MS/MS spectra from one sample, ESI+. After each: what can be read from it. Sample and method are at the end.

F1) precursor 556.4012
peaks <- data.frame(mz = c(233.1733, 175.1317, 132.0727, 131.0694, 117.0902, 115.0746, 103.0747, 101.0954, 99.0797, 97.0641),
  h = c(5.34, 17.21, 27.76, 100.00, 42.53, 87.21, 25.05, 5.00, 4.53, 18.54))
Likely formula C27H54O10 ([M+NH4]+, ion C27H58NO10+). (p = 0.89). Elutes at 496 s.
Annotated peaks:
  m/z 97.0641 C6H9O+
  m/z 99.0797 C6H11O+
  m/z 101.0954 C6H13O+
  m/z 103.0747 C5H11O2+
  m/z 115.0746 C6H11O2+
  m/z 117.0902 C6H13O2+
  m/z 131.0694 C6H11O3+
  m/z 175.1317 C9H19O3+
  m/z 233.1733 C12H25O4+

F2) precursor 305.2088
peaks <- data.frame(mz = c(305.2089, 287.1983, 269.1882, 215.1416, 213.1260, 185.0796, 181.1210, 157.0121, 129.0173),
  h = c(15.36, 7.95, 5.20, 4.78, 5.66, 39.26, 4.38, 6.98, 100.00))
Composition C19H29O3+; not identified further. Much of the strong signal is not assigned to this ion. Elutes at 496 s.

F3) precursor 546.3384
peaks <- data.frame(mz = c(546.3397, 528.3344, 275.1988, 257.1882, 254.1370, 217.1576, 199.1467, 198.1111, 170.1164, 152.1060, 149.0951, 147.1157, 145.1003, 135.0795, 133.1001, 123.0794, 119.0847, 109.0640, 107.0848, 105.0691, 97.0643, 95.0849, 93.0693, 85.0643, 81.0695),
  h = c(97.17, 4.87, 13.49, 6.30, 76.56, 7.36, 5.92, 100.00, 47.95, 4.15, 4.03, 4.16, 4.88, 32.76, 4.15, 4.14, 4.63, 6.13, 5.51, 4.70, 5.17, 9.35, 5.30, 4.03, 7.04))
Tentative formulas, best first: C31H48NO7+, score 0.85. Under C31H48NO7+: main product ions: 275.1988 C18H27O2+, 257.1882 C18H25O+, 254.1370 C13H20NO4+, 217.1576 C15H21O+, 199.1467 C15H19+, 198.1111 C10H16NO3+, 170.1164 C9H16NO2+, 152.1060 C9H14NO+, 149.0951 C10H13O+, 147.1157 C11H15+, 145.1003 C11H13+, 135.0795 C9H11O+, 133.1001 C10H13+, 123.0794 C8H11O+, 119.0847 C9H11+, 109.0640 C7H9O+, 107.0848 C8H11+, 105.0691 C8H9+, 97.0643 C6H9O+, 95.0849 C7H11+, 93.0693 C7H9+, 85.0643 C5H9O+, 81.0695 C6H9+. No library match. Elutes at 497 s.

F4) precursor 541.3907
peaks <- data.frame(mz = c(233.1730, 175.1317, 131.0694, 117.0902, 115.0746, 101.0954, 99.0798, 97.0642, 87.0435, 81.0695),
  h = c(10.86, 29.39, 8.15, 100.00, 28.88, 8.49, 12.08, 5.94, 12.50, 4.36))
Tentatively PPG (9), CC(O)COC(C)COC(C)COC(C)COC(C)COC(C)COC(C)COC(C)COC(C)CO (C27H56O10, [M+H]+). (p = 0.66). Elutes at 501 s.
Annotated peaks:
  m/z 81.0695 C6H9+
  m/z 87.0435 C4H7O2+
  m/z 97.0642 C6H9O+
  m/z 99.0798 C6H11O+
  m/z 101.0954 C6H13O+
  m/z 115.0746 C6H11O2+
  m/z 117.0902 C6H13O2+
  m/z 131.0694 C6H11O3+
  m/z 175.1317 C9H19O3+
  m/z 233.1730 C12H25O4+
Possible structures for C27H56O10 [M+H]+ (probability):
  0.66 PPG (9), CC(O)COC(C)COC(C)COC(C)COC(C)COC(C)COC(C)COC(C)COC(C)CO
  0.34 none of these

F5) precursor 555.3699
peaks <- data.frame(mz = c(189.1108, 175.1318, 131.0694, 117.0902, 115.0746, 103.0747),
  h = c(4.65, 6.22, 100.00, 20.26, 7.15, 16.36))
Best ion formula, uncertain: C27H55O11+. (p = 0.85). Elutes at 503 s.
Annotated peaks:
  m/z 103.0747 C5H11O2+
  m/z 115.0746 C6H11O2+
  m/z 117.0902 C6H13O2+
  m/z 131.0694 C6H11O3+
  m/z 175.1318 C9H19O3+
  m/z 189.1108 C9H17O4+

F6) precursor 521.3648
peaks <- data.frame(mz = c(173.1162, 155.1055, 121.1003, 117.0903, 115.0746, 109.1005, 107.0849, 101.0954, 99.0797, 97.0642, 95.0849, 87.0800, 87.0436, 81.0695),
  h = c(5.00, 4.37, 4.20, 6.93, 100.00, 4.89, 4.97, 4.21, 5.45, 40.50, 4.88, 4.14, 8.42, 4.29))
Tentative formulas, best first: C27H53O9+, score 0.78. The first would be C27H52O9 as [M+H]+. Under C27H53O9+: peaks explained: 173.1162 C9H17O3+, 155.1055 C9H15O2+, 121.1003 C9H13+, 117.0903 C6H13O2+, 115.0746 C6H11O2+, 109.1005 C8H13+, 107.0849 C8H11+, 101.0954 C6H13O+, 99.0797 C6H11O+, 97.0642 C6H9O+, 95.0849 C7H11+, 87.0800 C5H11O+, 87.0436 C4H7O2+, 81.0695 C6H9+. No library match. Elutes at 504 s.

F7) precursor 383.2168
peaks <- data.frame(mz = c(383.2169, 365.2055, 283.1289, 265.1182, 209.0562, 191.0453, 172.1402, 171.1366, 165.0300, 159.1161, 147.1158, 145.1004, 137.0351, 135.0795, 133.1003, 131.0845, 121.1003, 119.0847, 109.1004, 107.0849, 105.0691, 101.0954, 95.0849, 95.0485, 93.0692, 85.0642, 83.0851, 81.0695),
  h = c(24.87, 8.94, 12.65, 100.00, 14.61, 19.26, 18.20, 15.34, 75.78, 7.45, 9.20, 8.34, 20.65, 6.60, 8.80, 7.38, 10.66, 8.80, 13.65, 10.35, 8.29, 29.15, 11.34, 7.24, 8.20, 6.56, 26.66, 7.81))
Best ion formula, uncertain: C22H32NaO4+. (p = 0.66). Elutes at 507 s.
Annotated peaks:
  m/z 81.0695 C6H9+
  m/z 83.0851 C6H11+
  m/z 85.0642 C5H9O+
  m/z 93.0692 C7H9+
  m/z 95.0485 C6H7O+
  m/z 95.0849 C7H11+
  m/z 101.0954 C6H13O+
  m/z 105.0691 C8H9+
  m/z 107.0849 C8H11+
  m/z 109.1004 C8H13+
  m/z 119.0847 C9H11+
  m/z 121.1003 C9H13+
  m/z 131.0845 C10H11+
  m/z 133.1003 C10H13+
  m/z 135.0795 C9H11O+
  m/z 145.1004 C11H13+
  m/z 147.1158 C11H15+
  m/z 159.1161 C12H15+
  m/z 165.0300 C10H6NaO+
  m/z 171.1366 C10H19O2+
  m/z 209.0562 C12H10NaO2+
  m/z 265.1182 C16H18NaO2+
  m/z 283.1289 C16H20NaO3+
  m/z 365.2055 C22H30NaO3+ loss of H2O
  m/z 383.2169 precursor
Possible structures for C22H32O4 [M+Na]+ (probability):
  0.17 11,17-dihydroxy-6-methylpregn-4-ene-3,20-dione, CC(=O)C1(O)CCC2C3CC(C)C4=CC(=O)CCC4(C)C3C(O)CC21C
  0.83 none of these

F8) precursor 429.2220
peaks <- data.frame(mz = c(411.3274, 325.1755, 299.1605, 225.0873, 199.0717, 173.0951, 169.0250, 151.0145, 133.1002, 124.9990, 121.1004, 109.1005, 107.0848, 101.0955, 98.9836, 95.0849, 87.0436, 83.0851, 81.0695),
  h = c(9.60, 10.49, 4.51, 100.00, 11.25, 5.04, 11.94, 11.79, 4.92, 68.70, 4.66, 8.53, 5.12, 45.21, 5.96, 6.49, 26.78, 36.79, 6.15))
[M+H]+ of C18H37O9P; a weak lead is 4-[2-[bis(2-butoxyethoxy)phosphoryloxy]ethoxy]butanoic acid, CCCCOCCOP(=O)(OCCOCCCC)OCCOCCCC(=O)O or something close to it. (p = 0.51). Elutes at 515 s.
Annotated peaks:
  m/z 81.0695 C6H9+
  m/z 83.0851 C6H11+
  m/z 87.0436 C4H7O2+
  m/z 95.0849 C7H11+
  m/z 98.9836 H4O4P+
  m/z 101.0955 C6H13O+
  m/z 107.0848 C8H11+
  m/z 109.1005 C8H13+
  m/z 121.1004 C9H13+
  m/z 124.9990 C2H6O4P+
  m/z 133.1002 C10H13+
  m/z 151.0145 C4H8O4P+
  m/z 169.0250 C4H10O5P+
  m/z 173.0951 C12H13O+
  m/z 199.0717 C6H16O5P+
  m/z 225.0873 C8H18O5P+
  m/z 299.1605 C12H28O6P+
  m/z 325.1755 C14H30O6P+
Possible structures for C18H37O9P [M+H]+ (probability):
  0.32 4-[2-[bis(2-butoxyethoxy)phosphoryloxy]ethoxy]butanoic acid, CCCCOCCOP(=O)(OCCOCCCC)OCCOCCCC(=O)O
  0.68 none of these

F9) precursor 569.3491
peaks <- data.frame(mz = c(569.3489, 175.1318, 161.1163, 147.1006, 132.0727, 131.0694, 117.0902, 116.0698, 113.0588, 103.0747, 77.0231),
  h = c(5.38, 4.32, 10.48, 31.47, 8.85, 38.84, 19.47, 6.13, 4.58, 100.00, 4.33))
Best ion formula, uncertain: C27H53O12+. Another ion of the same compound would help confirm this. (p = 0.86). Elutes at 517 s.
Annotated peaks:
  m/z 77.0231 C2H5O3+
  m/z 103.0747 C5H11O2+
  m/z 113.0588 C6H9O2+
  m/z 117.0902 C6H13O2+
  m/z 131.0694 C6H11O3+
  m/z 147.1006 C7H15O3+
  m/z 161.1163 C8H17O3+
  m/z 175.1318 C9H19O3+
  m/z 569.3489 precursor

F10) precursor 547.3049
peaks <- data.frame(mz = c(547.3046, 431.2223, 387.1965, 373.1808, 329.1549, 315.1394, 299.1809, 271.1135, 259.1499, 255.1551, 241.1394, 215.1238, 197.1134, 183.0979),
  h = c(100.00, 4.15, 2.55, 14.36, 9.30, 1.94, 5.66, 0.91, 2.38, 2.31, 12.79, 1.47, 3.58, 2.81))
Likely formula C25H48O11 ([M+Na]+, ion C25H48NaO11+). (p = 0.75). Elutes at 518 s.
Annotated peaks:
  m/z 183.0979 C8H16NaO3+
  m/z 197.1134 C9H18NaO3+
  m/z 215.1238 C9H20NaO4+
  m/z 241.1394 C11H22NaO4+
  m/z 255.1551 C12H24NaO4+
  m/z 259.1499 C11H24NaO5+
  m/z 271.1135 C11H20NaO6+
  m/z 299.1809 C14H28NaO5+
  m/z 315.1394 C13H24NaO7+
  m/z 329.1549 C14H26NaO7+
  m/z 373.1808 C16H30NaO8+
  m/z 387.1965 C17H32NaO8+
  m/z 431.2223 C19H36NaO9+
  m/z 547.3046 precursor

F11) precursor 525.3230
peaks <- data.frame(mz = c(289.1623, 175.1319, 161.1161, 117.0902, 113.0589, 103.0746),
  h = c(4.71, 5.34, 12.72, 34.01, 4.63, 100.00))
Best ion formula, uncertain: C25H49O11+. Another ion of the same compound would help confirm this. (p = 0.88). Elutes at 520 s.
Annotated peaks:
  m/z 103.0746 C5H11O2+
  m/z 113.0589 C6H9O2+
  m/z 117.0902 C6H13O2+
  m/z 161.1161 C8H17O3+
  m/z 175.1319 C9H19O3+
  m/z 289.1623 C14H25O6+

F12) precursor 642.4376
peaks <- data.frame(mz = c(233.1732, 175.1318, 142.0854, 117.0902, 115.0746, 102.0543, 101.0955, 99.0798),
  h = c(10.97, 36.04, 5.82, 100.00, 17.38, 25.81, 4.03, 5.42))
By mass alone: 142.0854 C7H12NO2+, 117.0902 C6H13O2+, 115.0746 C6H11O2+, 102.0543 C4H8NO2+, 99.0798 C6H11O+. Tentative formulas, best first: C31H64NO12+, score 0.45. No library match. Elutes at 527 s.

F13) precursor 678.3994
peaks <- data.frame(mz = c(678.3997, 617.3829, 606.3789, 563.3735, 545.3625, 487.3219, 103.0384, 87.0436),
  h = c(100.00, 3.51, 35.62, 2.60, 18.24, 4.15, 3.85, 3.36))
By mass alone: 103.0384 C4H7O3+, 87.0436 C4H7O2+. Formula: undetermined. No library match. Elutes at 537 s.

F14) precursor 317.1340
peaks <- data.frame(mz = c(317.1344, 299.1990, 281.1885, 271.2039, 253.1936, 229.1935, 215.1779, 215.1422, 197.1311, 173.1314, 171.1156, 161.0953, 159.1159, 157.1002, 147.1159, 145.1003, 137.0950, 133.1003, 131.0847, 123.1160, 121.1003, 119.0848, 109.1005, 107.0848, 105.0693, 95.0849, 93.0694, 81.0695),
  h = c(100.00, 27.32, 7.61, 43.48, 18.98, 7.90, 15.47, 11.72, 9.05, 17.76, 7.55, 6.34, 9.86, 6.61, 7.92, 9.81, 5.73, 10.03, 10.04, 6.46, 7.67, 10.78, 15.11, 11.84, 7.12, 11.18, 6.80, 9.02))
Best ion formula, uncertain: C16H22NaO5+. (p = 0.53). Elutes at 543 s.
Annotated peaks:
  m/z 81.0695 C6H9+
  m/z 93.0694 C7H9+
  m/z 95.0849 C7H11+
  m/z 105.0693 C8H9+
  m/z 107.0848 C8H11+
  m/z 109.1005 C8H13+
  m/z 119.0848 C9H11+
  m/z 121.1003 C9H13+
  m/z 123.1160 C9H15+
  m/z 131.0847 C10H11+
  m/z 133.1003 C10H13+
  m/z 137.0950 C9H13O+
  m/z 145.1003 C11H13+
  m/z 147.1159 C11H15+
  m/z 157.1002 C12H13+
  m/z 159.1159 C12H15+
  m/z 161.0953 C11H13O+
  m/z 171.1156 C13H15+
  m/z 173.1314 C13H17+
  m/z 197.1311 C15H17+
  m/z 215.1422 C15H19O+
  m/z 317.1344 precursor

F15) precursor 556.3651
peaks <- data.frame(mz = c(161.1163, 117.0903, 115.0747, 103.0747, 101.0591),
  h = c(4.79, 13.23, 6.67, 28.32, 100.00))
Best ion formula, uncertain: C26H54NO11+. The call may need more than this one scan. (p = 0.75). Elutes at 544 s.
Annotated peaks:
  m/z 101.0591 C5H9O2+
  m/z 103.0747 C5H11O2+
  m/z 115.0747 C6H11O2+
  m/z 117.0903 C6H13O2+
  m/z 161.1163 C8H17O3+

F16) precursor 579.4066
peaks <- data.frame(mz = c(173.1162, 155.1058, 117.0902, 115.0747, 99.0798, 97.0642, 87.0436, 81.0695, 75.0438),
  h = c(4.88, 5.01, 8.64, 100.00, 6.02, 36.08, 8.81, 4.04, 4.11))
Tentative formulas, best first: C30H59O10+, score 0.73. The first would be C30H58O10 as [M+H]+. Under C30H59O10+: fragment formulas: 173.1162 C9H17O3+, 155.1058 C9H15O2+, 117.0902 C6H13O2+, 115.0747 C6H11O2+, 99.0798 C6H11O+, 97.0642 C6H9O+, 87.0436 C4H7O2+, 81.0695 C6H9+, 75.0438 C3H7O2+. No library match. Elutes at 545 s.

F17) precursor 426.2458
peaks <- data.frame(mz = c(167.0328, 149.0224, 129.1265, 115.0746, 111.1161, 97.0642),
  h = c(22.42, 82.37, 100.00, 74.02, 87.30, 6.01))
Likely formula C22H32O7 ([M+NH4]+, ion C22H36NO7+). (p = 0.87). Elutes at 549 s.
Annotated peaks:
  m/z 97.0642 C6H9O+
  m/z 111.1161 C8H15+
  m/z 115.0746 C6H11O2+
  m/z 129.1265 C8H17O+
  m/z 149.0224 C8H5O3+
  m/z 167.0328 C8H7O4+

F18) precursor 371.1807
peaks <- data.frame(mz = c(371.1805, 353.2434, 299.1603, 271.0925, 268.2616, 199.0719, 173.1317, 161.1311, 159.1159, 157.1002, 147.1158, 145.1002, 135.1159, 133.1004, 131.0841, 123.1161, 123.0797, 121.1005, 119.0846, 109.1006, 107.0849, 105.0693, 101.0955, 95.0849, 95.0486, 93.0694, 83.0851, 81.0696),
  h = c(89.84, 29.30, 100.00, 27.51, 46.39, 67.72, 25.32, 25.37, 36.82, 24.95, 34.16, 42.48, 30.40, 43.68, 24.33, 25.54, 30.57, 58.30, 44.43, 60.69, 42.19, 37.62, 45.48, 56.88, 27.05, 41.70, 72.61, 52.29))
Likely formula C20H28O5 ([M+Na]+, ion C20H28NaO5+). (p = 0.83). Elutes at 551 s.
Annotated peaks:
  m/z 81.0696 C6H9+
  m/z 83.0851 C6H11+
  m/z 93.0694 C7H9+
  m/z 95.0486 C6H7O+
  m/z 95.0849 C7H11+
  m/z 101.0955 C6H13O+
  m/z 105.0693 C8H9+
  m/z 107.0849 C8H11+
  m/z 109.1006 C8H13+
  m/z 119.0846 C9H11+
  m/z 121.1005 C9H13+
  m/z 123.0797 C8H11O+
  m/z 123.1161 C9H15+
  m/z 131.0841 C10H11+
  m/z 133.1004 C10H13+
  m/z 135.1159 C10H15+
  m/z 145.1002 C11H13+
  m/z 147.1158 C11H15+
  m/z 157.1002 C12H13+
  m/z 159.1159 C12H15+
  m/z 161.1311 C12H17+
  m/z 173.1317 C13H17+
  m/z 199.0719 C11H12NaO2+
  m/z 271.0925 C14H16NaO4+
  m/z 299.1603 C17H24NaO3+ loss of C3H4O2
  m/z 371.1805 precursor

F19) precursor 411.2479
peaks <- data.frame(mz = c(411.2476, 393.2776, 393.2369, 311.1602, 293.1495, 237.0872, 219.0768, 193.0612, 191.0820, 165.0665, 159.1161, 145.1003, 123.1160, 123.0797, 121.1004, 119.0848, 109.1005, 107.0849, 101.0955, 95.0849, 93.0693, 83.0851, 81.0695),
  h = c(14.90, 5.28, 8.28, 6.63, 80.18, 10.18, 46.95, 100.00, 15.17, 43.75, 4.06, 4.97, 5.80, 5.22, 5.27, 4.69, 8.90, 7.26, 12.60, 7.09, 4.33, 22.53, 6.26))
Best ion formula, uncertain: C24H36NaO4+. The call may need more than this one scan. (p = 0.64). Elutes at 559 s.
Annotated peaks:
  m/z 81.0695 C6H9+
  m/z 83.0851 C6H11+
  m/z 93.0693 C7H9+
  m/z 95.0849 C7H11+
  m/z 101.0955 C6H13O+
  m/z 107.0849 C8H11+
  m/z 109.1005 C8H13+
  m/z 119.0848 C9H11+
  m/z 121.1004 C9H13+
  m/z 123.0797 C8H11O+
  m/z 123.1160 C9H15+
  m/z 145.1003 C11H13+
  m/z 159.1161 C12H15+
  m/z 193.0612 C12H10NaO+
  m/z 237.0872 C14H14NaO2+
  m/z 293.1495 C18H22NaO2+
  m/z 311.1602 C18H24NaO3+
  m/z 393.2369 C24H34NaO3+ loss of H2O
  m/z 411.2476 precursor
Possible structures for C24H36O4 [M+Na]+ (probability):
  0.29 3,12-Diketocholanic acid, CC(CCC(=O)O)C1CCC2C3CCC4CC(=O)CCC4(C)C3CC(=O)C12C
  0.03 CC(C=CC(=O)O)C1CCC2C3C(=O)CC4CC(O)CCC4(C)C3CCC12C
  0.68 none of these

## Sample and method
Source given for the study: environmental samples
Acquired on: Q Exactive
Preparation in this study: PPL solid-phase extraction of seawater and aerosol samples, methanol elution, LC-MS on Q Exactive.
This injection: time: bloom 2B; extract: PPL solid-phase extraction, methanol elution
Title: IIN - MART2018 Sea Spray Aerosol
Tags: Aerosol, DOM, Sea Spray Aerosol, Non-targted metabolomics
Repository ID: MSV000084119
